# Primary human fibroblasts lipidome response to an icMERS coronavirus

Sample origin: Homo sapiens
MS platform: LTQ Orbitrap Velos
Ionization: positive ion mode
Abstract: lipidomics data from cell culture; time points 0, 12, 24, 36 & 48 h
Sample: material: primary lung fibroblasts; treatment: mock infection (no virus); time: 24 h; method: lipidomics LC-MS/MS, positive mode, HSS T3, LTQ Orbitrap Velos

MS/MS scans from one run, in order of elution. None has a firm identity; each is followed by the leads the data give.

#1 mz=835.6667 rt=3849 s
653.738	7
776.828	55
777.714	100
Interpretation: Composition C47H93N2NaO6P+; not identified further. A better scan would help confirm this. Much of the strong signal is not assigned to this ion.

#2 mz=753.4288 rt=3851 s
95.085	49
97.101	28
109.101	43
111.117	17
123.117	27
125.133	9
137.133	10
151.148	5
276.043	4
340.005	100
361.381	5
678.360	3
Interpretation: Low-mass fragments fit 137.133 C10H17+, 125.133 C9H17+, 123.117 C9H15+, 111.117 C8H15+, 109.101 C8H13+, 97.101 C7H13+, 95.085 C7H11+. Formula: undetermined. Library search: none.

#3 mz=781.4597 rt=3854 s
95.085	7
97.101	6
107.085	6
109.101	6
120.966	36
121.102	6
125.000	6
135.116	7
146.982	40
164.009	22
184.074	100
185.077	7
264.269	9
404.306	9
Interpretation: Low-mass fragments fit 121.102 C9H13+, 109.101 C8H13+, 97.101 C7H13+, 95.085 C7H11+. Formula: undetermined. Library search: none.

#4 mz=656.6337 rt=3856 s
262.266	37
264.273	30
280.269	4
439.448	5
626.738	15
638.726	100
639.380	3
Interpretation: Composition C44H82NO2+; not identified further. A better scan would help confirm this. Much of the strong signal is not assigned to this ion.

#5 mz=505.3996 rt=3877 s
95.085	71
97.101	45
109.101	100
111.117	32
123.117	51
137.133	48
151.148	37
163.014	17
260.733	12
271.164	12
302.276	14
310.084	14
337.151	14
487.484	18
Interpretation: Ranked ion formulas (unconfirmed): C30H53N2O4+ (score 0.70, explains 65%). The first would be C30H52N2O4 as [M+H]+. Assuming C30H53N2O4+: assigned ions: 151.148 C11H19+, 137.133 C10H17+, 123.117 C9H15+, 111.117 C8H15+, 109.101 C8H13+, 97.101 C7H13+, 95.085 C7H11+. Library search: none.

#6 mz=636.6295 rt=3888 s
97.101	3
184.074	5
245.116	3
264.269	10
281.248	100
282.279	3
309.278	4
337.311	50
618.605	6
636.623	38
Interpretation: Probably Cer 41:1;O2, C41H81NO3, as [M+H]+. (p = 0.86).
Fragment ions: 636.623 = C41H82NO3+ (precursor) | 337.311 = C22H41O2+ | 309.278 = C20H37O2+ | 281.248 = C18H33O2+ | 264.269 = C18H34N+

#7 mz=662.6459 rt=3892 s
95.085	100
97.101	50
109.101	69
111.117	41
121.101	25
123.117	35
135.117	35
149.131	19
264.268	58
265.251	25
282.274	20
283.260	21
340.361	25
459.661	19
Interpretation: Probably Cer 43:2;O2, C43H83NO3, as [M+H]+. (p = 0.89).
Fragment ions: 264.268 = C18H34N+ | 135.117 = C10H15+ | 123.117 = C9H15+ | 121.101 = C9H13+ | 111.117 = C8H15+ | 109.101 = C8H13+ | 97.101 = C7H13+ | 95.085 = C7H11+

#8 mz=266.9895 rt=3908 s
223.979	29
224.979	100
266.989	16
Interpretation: Likely inorganic or metal-containing ion. (p = 0.80)

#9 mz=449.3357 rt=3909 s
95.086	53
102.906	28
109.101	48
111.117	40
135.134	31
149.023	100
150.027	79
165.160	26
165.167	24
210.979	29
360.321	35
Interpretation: Low-mass fragments fit 111.117 C8H15+, 109.101 C8H13+, 95.086 C7H11+. Formula: undetermined. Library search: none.

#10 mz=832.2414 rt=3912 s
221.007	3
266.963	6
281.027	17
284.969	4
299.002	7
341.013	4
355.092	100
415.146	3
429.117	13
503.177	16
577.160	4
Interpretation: Likely siloxane background ion. A better scan would help confirm this. (p = 0.93)

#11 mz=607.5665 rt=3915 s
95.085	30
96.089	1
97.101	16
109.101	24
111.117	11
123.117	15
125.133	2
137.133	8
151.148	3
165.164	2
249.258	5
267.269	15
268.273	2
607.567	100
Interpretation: Composition C39H75O4+; not identified further. Class: Glycerolipids. (p = 1.00).
Fragment ions: 607.567 = C39H75O4+ (precursor) | 267.269 = C18H35O+ | 249.258 = C18H33+ | 165.164 = C12H21+ | 151.148 = C11H19+ | 137.133 = C10H17+ | 125.133 = C9H17+ | 123.117 = C9H15+ | 111.117 = C8H15+ | 109.101 = C8H13+ | 97.101 = C7H13+ | 95.085 = C7H11+

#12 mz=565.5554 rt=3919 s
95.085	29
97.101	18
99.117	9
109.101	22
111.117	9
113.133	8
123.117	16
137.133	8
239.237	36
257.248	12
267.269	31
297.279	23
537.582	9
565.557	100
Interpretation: Ranked ion formulas (unconfirmed): C37H73O3+ (score 0.84, explains 89%). The first would be C37H72O3 as [M+H]+. Assuming C37H73O3+: peaks explained: 297.279 C19H37O2+, 267.269 C18H35O+, 257.248 C16H33O2+, 239.237 C16H31O+, 137.133 C10H17+, 123.117 C9H15+, 113.133 C8H17+, 111.117 C8H15+, 109.101 C8H13+, 99.117 C7H15+, 97.101 C7H13+, 95.085 C7H11+. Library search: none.

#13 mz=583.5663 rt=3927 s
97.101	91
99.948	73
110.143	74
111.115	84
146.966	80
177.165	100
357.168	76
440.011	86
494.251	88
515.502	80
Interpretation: Tentative composition C37H75O4+.

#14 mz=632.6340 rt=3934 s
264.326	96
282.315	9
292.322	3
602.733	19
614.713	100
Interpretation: Tentative composition C42H82NO2+. A better scan would help confirm this. Much of the strong signal is not assigned to this ion.

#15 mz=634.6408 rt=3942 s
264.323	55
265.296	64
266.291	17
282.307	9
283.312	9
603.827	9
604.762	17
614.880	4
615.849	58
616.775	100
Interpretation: Tentative composition C42H82NO2+. The selected precursor is its M+2 isotope peak.
